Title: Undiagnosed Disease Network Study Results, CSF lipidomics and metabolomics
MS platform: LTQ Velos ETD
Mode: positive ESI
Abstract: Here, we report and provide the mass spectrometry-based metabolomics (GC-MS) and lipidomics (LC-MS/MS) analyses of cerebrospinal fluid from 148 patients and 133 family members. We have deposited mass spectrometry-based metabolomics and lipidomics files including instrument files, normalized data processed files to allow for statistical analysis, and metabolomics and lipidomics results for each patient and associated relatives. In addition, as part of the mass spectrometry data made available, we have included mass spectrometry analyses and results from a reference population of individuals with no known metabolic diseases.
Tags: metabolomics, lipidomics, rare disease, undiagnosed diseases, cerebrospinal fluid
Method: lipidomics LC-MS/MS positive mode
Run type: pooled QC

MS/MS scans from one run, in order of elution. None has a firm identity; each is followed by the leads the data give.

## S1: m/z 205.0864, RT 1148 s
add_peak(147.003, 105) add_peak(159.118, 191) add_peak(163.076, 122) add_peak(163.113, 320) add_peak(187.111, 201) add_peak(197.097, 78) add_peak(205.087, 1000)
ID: Tentative composition C12H13O3+. This scan alone may not settle the call.

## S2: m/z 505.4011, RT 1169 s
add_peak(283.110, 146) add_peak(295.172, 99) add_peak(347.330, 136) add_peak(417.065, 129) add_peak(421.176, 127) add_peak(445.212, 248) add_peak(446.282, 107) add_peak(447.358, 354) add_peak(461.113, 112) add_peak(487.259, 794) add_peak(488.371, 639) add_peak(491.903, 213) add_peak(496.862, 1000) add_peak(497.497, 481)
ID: Tentative composition C30H53N2O4+. This scan alone may not settle the call.

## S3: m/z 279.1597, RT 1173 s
add_peak(149.024, 1000)[C8H5O3+] add_peak(279.158, 78)[precursor]
ID: Tentatively Dibutyl phthalate, CCCCOC(=O)c1ccccc1C(=O)OCCCC or a related isomer (C16H22O4, [M+H]+). Class: Benzene and substituted derivatives.
Chance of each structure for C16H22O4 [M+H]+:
  Dibutyl phthalate, CCCCOC(=O)c1ccccc1C(=O)OCCCC (0.52)
  Diisobutyl phthalate, CC(C)COC(=O)c1ccccc1C(=O)OCC(C)C (0.07)
  MEHP, CCCCC(CC)COC(=O)c1ccccc1C(=O)O (0.05)
  other (0.36)

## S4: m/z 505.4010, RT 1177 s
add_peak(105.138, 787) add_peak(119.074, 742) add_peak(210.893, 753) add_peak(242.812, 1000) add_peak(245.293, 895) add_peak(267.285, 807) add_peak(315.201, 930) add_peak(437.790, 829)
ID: Tentative composition C30H53N2O4+. This scan alone may not settle the call.

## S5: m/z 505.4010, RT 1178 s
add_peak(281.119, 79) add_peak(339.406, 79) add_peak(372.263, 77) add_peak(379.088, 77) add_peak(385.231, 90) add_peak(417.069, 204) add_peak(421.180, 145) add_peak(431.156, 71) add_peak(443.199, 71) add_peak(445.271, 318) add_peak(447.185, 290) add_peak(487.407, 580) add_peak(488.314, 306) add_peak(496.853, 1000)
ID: Tentative composition C30H53N2O4+. This scan alone may not settle the call. Much of the strong signal is not assigned to this ion.

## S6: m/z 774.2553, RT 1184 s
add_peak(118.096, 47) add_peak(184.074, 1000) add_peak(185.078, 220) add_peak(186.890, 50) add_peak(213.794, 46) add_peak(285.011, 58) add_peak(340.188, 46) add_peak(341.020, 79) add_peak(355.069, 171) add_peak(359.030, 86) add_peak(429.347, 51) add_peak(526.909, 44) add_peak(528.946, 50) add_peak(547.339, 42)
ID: Likely siloxane background ion. This scan alone may not settle the call.

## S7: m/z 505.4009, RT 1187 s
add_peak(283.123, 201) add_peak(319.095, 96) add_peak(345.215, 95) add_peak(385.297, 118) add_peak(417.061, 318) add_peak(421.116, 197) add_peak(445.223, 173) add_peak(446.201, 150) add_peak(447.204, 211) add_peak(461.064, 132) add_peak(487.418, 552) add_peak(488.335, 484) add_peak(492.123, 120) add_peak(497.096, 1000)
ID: Tentative composition C30H53N2O4+. This scan alone may not settle the call.

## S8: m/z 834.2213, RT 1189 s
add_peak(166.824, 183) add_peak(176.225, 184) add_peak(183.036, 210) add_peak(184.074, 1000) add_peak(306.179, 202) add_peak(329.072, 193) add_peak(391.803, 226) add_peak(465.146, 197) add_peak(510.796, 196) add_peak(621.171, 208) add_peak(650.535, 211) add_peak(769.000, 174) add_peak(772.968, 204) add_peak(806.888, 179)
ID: Likely siloxane background ion. This scan alone may not settle the call.

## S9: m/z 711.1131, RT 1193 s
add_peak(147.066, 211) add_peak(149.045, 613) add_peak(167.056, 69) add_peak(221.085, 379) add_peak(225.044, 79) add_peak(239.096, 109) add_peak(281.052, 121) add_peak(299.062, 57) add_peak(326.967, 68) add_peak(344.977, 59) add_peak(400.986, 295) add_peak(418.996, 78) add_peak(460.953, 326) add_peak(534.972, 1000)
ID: Likely siloxane background ion.

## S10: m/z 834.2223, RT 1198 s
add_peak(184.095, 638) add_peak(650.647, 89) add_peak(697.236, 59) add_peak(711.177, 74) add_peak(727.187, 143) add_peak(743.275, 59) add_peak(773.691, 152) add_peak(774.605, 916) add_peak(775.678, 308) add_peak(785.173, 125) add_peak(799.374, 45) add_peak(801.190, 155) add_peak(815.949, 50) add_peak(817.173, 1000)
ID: Likely siloxane background ion. This scan alone may not settle the call.

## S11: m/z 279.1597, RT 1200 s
add_peak(149.024, 1000)[C8H5O3+] add_peak(279.157, 44)[precursor]
ID: Likely formula C16H22O4 ([M+H]+, ion C16H23O4+). Class: Benzene and substituted derivatives.
Chance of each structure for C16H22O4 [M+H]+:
  Dibutyl phthalate, CCCCOC(=O)c1ccccc1C(=O)OCCCC (0.27)
  Diisobutyl phthalate, CC(C)COC(=O)c1ccccc1C(=O)OCC(C)C (0.07)
  Octyl hydrogen phthalate, CCCCCCCCOC(=O)c1ccccc1C(=O)O (0.06)
  other (0.60)

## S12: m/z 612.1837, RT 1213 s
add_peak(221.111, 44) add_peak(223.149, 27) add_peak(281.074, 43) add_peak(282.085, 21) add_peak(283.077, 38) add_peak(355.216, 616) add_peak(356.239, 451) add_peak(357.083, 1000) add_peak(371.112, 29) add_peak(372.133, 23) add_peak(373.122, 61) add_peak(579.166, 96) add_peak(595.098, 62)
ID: Likely siloxane background ion. This scan alone may not settle the call.

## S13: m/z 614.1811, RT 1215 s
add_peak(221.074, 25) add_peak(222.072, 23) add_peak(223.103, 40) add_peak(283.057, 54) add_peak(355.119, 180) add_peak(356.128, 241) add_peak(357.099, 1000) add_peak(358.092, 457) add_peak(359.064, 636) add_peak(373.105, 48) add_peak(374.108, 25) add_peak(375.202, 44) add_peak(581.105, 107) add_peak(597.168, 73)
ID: Formula candidates: C29H32N3O10S+ 0.17.

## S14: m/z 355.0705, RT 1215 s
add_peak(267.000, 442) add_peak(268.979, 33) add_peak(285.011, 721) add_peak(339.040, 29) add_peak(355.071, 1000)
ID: Likely siloxane background ion.

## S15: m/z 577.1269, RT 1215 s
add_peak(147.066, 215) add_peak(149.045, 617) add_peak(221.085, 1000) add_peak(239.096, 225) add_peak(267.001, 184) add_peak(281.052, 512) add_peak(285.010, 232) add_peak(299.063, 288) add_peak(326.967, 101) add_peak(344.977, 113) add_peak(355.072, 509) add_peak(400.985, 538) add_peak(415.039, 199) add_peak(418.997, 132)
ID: By mass alone: 149.045 C5H9O5+.
